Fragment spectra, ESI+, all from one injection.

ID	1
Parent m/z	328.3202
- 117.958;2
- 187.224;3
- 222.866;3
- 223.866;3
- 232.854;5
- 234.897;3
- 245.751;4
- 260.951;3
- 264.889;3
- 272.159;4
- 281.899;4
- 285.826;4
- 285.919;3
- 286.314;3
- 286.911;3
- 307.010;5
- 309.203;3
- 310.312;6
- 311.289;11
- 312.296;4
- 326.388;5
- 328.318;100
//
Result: Ion formula C20H42NO2+; adduct and structure open. RT = 10.6 min

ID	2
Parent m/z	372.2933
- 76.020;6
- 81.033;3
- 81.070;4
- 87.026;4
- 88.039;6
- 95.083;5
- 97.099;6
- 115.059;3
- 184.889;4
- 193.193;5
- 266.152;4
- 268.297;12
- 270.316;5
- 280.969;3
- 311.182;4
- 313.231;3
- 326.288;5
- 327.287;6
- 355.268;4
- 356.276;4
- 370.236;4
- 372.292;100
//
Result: Precursor loses CH2O2 to 326.288. Fragments with one fitting formula: 88.039 C3H6NO2+, 81.070 C6H9+. RT = 10.7 min

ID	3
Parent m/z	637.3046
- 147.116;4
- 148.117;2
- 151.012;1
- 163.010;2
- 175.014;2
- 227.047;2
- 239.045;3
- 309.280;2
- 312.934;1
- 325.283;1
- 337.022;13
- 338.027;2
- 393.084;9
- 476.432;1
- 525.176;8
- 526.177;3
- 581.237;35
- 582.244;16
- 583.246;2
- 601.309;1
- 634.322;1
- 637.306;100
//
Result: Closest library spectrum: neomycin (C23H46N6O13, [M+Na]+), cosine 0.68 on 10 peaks; too weak to name it. Precursor loses C4H8 to 581.237. Fragments with one fitting formula: 147.116 C11H15+. RT = 10.8 min

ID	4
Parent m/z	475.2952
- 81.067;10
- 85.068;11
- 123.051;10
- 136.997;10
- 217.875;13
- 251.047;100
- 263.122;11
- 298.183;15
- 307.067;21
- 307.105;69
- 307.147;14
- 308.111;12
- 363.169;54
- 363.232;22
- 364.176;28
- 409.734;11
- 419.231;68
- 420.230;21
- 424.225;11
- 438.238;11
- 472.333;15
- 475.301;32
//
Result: Best ion formula, uncertain: C28H44O4P+. RT = 10.8 min

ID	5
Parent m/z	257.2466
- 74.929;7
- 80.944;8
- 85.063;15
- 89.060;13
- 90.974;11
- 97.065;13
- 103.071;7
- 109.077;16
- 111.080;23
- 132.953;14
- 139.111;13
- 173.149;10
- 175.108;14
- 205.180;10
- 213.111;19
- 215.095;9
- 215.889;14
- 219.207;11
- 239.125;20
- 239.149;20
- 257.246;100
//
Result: Likely formula C16H32O2 ([M+H]+, ion C16H33O2+). RT = 10.8 min

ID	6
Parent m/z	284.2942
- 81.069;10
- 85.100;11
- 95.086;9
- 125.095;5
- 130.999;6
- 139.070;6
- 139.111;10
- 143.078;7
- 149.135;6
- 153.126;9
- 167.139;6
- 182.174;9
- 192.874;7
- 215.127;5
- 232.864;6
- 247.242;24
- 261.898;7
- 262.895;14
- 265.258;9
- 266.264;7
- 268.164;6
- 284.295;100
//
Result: Best ion formula, uncertain: C18H38NO+. RT = 11.0 min

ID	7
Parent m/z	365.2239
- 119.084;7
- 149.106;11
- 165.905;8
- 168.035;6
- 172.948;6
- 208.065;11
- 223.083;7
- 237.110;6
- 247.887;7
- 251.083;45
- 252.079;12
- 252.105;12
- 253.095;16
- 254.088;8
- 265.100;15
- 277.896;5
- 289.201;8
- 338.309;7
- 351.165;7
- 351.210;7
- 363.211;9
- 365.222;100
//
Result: Fragments with one fitting formula: 149.106 C9H13N2+, 119.084 C9H11+. RT = 11.1 min

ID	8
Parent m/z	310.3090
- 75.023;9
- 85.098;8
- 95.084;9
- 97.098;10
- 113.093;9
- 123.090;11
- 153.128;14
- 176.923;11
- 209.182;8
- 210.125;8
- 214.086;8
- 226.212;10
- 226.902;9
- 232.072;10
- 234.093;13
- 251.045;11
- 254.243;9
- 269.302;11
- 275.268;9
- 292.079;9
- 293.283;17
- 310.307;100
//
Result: Best ion formula, uncertain: C20H40NO+. RT = 11.1 min

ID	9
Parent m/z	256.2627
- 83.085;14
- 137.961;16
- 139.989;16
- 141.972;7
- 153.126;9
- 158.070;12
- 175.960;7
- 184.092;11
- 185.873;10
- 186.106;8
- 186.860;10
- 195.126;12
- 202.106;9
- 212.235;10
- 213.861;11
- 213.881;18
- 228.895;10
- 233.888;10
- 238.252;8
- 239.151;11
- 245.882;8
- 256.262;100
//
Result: Best ion formula, uncertain: C16H34NO+. Much of the strong signal is not assigned to this ion. RT = 11.2 min

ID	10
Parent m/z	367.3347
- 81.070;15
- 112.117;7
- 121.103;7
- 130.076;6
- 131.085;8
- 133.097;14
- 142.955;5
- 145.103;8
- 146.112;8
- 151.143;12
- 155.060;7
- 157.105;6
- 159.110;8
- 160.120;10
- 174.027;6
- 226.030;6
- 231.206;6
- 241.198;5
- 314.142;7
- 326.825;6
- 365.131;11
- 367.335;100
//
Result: Fragments with one fitting formula: 131.085 C10H11+, 81.070 C6H9+. RT = 11.3 min

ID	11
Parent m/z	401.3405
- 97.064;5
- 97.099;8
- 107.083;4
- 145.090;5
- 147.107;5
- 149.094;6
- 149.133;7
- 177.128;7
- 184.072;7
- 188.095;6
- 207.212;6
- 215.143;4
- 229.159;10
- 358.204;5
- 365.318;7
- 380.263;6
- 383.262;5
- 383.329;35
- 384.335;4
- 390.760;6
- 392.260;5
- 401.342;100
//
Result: Likely formula C27H44O2 ([M+H]+, ion C27H45O2+). RT = 11.4 min

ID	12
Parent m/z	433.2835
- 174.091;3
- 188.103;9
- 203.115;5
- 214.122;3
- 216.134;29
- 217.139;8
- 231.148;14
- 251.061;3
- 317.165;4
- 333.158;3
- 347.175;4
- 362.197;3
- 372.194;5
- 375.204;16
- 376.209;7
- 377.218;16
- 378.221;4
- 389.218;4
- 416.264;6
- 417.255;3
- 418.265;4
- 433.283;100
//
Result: Ion formula C28H37N2O2+; adduct and structure open. Confidence 0.95. RT = 11.4 min.
Peak formulas, by exact mass: 174.091 = C11H12NO+; 203.115 = C12H15N2O+; 214.122 = C14H16NO+; 231.148 = C14H19N2O+; 317.165 = C21H21N2O+; 333.158 = C21H21N2O2+; 347.175 = C22H23N2O2+ loss of C6H14; 375.204 = C24H27N2O2+ loss of C4H10; 377.218 = C24H29N2O2+ loss of C4H8; 389.218 = C25H29N2O2+ loss of C3H8; 433.283 = C28H37N2O2+ (precursor)

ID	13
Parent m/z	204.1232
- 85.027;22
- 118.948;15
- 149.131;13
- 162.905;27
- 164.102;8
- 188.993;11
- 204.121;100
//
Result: Best ion formula, uncertain: C9H18NO4+. RT = 11.6 min

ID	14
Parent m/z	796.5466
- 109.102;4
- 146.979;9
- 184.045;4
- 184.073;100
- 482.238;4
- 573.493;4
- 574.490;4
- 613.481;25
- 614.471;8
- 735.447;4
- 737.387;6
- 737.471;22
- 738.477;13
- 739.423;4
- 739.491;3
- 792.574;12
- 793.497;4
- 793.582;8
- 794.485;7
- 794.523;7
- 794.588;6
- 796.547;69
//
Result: Best ion formula, uncertain: C42H80NNaO9P+. Confidence 0.64. RT = 11.7 min.
Peak formulas, by exact mass: 737.471 = C39H71NaO9P+ loss of C3H9N; 796.547 = C42H80NNaO9P+ (precursor)

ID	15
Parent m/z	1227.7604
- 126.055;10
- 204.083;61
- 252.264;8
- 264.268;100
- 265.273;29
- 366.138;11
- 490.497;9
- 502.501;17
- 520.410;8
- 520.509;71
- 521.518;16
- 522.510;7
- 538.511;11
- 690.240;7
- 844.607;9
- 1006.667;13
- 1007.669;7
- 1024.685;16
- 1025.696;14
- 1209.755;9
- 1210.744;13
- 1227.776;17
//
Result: Likely formula C60H110N2O23 ([M+H]+, ion C60H111N2O23+). RT = 11.7 min

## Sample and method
Source: Mus musculus
Instrument: Bruker impact HD (Q-TOF)
Sample: time: embryonic day 15.5
Title: Maternal and fetal metabolites during MIA (mosue) E15.5
